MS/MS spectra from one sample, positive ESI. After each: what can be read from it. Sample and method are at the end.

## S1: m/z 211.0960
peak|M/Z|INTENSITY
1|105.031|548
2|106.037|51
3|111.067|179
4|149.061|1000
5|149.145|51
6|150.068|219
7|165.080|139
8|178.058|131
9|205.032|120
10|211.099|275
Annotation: [M+H]+ of C11H14O4, probably 2-(2-Hydroxyethoxy)ethyl benzoate, O=C(OCCOCCO)c1ccccc1. Likely class: Benzene and substituted derivatives. A better scan would help confirm this. Confidence 0.77. Observed at 87 s.
Chance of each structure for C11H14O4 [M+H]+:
  2-(2-Hydroxyethoxy)ethyl benzoate, O=C(OCCOCCO)c1ccccc1: 0.77
  other: 0.23
Fragment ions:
  211.099 precursor
  149.061 C9H9O2+ (loss of C2H6O2)

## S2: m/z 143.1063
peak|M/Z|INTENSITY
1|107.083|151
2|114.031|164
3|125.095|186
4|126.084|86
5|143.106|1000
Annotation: C8H15O2+; most likely C8H14O2 as [M+H]+. No structure assigned. Observed at 77 s.

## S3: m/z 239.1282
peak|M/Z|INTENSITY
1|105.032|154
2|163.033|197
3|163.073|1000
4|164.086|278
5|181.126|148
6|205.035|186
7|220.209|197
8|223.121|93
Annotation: Tentative composition C13H19O4+. A better scan would help confirm this. Much of the strong signal is not assigned to this ion. Observed at 65 s.

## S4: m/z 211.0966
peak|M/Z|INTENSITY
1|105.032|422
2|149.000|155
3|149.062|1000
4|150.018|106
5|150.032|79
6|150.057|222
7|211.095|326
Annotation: Composition C11H15O4+; not identified further. A better scan would help confirm this. Much of the strong signal is not assigned to this ion. Observed at 84 s.

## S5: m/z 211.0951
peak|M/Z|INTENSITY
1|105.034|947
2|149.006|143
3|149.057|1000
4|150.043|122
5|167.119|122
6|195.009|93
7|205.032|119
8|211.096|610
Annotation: Tentative composition C11H15O4+. Observed at 77 s.

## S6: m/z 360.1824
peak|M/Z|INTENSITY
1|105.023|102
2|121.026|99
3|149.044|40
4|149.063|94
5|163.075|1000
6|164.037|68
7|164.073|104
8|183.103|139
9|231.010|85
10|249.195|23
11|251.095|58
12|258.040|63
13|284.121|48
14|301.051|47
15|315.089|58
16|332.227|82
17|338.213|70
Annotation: Likely Di(propylene glycol) dibenzoate, CC(COCC(C)OC(=O)c1ccccc1)OC(=O)c1ccccc1 or a close isomer (C20H22O5, [M+NH4]+). Likely class: Benzene and substituted derivatives. A better scan would help confirm this. Confidence 0.79. Observed at 75 s.
Chance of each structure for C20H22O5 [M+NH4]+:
  Di(propylene glycol) dibenzoate, CC(COCC(C)OC(=O)c1ccccc1)OC(=O)c1ccccc1: 0.46
  2-(2-benzoyloxypropoxy)propyl benzoate, CC(COC(=O)c1ccccc1)OCC(C)OC(=O)c1ccccc1: 0.19
  2-(1-benzoyloxypropan-2-yloxy)propyl benzoate, CC(COC(=O)c1ccccc1)OC(C)COC(=O)c1ccccc1: 0.09
  3-(3-benzoyloxypropoxy)propyl benzoate, O=C(OCCCOCCCOC(=O)c1ccccc1)c1ccccc1: 0.08
  other: 0.18
Fragment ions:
  183.103 C10H15O3+
  163.075 C10H11O2+
  149.044 C5H9O5+

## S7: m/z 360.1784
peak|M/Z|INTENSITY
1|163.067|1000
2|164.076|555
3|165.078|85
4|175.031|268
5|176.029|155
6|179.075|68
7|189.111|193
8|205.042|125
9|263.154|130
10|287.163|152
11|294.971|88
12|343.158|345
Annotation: Tentative composition C20H26NO5+. A better scan would help confirm this. Much of the strong signal is not assigned to this ion. Observed at 70 s.

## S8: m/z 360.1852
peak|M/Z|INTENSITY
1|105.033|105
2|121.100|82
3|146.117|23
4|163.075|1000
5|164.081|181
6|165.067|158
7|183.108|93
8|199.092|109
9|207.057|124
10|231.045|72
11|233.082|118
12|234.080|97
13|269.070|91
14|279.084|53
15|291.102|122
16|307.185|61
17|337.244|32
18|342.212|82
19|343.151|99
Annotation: No confident match or formula. Observed at 71 s.

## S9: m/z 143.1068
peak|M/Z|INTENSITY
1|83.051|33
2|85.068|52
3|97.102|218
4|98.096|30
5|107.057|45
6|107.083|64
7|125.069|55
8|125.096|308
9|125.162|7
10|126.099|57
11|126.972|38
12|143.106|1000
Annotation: C8H15O2+; most likely C8H14O2 as [M+H]+. No structure assigned. A better scan would help confirm this. Confidence 0.79. Observed at 82 s.
Chance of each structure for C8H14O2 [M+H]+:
  gamma-Octanolactone, CCCCC1CCC(=O)O1: 0.11
  4,6-dimethyloxepan-2-one, CC1COC(=O)CC(C)C1: 0.04
  2,2,5,5-tetramethyloxolan-3-one, CC1(C)CC(=O)C(C)(C)O1: 0.03
  4-hydroxy-6-methylhept-3-en-2-one, CC(=O)C=C(O)CC(C)C: 0.03
  other: 0.79
Fragment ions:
  143.106 precursor
  125.096 C8H13O+ (loss of H2O)
  97.102 C7H13+ (loss of CH2O2)

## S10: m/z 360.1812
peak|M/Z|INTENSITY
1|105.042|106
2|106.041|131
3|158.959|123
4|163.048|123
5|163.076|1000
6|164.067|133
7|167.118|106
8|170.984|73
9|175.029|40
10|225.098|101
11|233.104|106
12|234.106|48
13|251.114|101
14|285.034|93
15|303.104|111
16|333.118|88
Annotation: [M+NH4]+ of C20H22O5; best candidate, uncertain: Di(propylene glycol) dibenzoate, CC(COCC(C)OC(=O)c1ccccc1)OC(=O)c1ccccc1. Likely class: Benzene and substituted derivatives. A better scan would help confirm this. Confidence 0.56. Observed at 74 s.
Chance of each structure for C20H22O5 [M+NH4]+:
  Di(propylene glycol) dibenzoate, CC(COCC(C)OC(=O)c1ccccc1)OC(=O)c1ccccc1: 0.56
  2-(2-benzoyloxypropoxy)propyl benzoate, CC(COC(=O)c1ccccc1)OCC(C)OC(=O)c1ccccc1: 0.10
  2-(1-benzoyloxypropan-2-yloxy)propyl benzoate, CC(COC(=O)c1ccccc1)OC(C)COC(=O)c1ccccc1: 0.05
  3-(3-benzoyloxypropoxy)propyl benzoate, O=C(OCCCOCCCOC(=O)c1ccccc1)c1ccccc1: 0.04
  other: 0.25
Fragment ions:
  163.076 C10H11O2+

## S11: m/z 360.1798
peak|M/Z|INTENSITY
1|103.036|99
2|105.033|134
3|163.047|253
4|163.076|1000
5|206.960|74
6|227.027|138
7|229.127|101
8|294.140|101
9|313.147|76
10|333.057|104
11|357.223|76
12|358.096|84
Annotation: Composition C20H26NO5+; not identified further. A better scan would help confirm this. Confidence 0.98. Observed at 76 s.
Fragment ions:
  313.147 C19H21O4+ (loss of CH5NO)
  163.076 C10H11O2+
  105.033 C7H5O+

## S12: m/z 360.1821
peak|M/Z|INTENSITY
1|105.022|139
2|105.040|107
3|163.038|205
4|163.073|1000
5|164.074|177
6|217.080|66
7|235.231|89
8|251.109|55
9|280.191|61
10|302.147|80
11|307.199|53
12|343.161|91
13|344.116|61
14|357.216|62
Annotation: Composition C20H26NO5+; not identified further. A better scan would help confirm this. Much of the strong signal is not assigned to this ion. Observed at 77 s.

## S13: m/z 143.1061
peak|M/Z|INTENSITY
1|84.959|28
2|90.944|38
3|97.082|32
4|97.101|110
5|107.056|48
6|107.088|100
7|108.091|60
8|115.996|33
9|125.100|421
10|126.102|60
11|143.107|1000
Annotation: Composition C8H15O2+; not identified further. A better scan would help confirm this. Observed at 85 s.

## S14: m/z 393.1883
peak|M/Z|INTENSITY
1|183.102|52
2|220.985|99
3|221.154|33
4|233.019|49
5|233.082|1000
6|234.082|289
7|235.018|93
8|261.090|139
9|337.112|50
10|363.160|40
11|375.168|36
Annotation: No confident match or formula. Observed at 80 s.

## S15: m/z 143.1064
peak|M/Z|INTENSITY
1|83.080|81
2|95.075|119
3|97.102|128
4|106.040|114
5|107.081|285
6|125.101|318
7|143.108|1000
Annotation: Composition C8H15O2+; not identified further. A better scan would help confirm this. Observed at 78 s.

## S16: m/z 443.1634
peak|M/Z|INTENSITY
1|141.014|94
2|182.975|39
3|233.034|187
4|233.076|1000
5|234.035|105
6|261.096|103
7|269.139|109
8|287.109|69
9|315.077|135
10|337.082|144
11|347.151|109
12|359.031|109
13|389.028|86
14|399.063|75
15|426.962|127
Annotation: Composition C22H28NaO8+; not identified further. A better scan would help confirm this. Confidence 0.92. Observed at 70 s.
Fragment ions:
  347.151 C19H23O6+ (loss of C3H5NaO2)
  233.076 C11H14NaO4+
  141.014 C4H6NaO4+

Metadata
Organism: Homo sapiens
Instrument: maXis
Material: skin swab
Method: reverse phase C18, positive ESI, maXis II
Clinical group: deceased
Extract: 80% methanol
Treatment: decomposition of donor body outdoors
Dataset: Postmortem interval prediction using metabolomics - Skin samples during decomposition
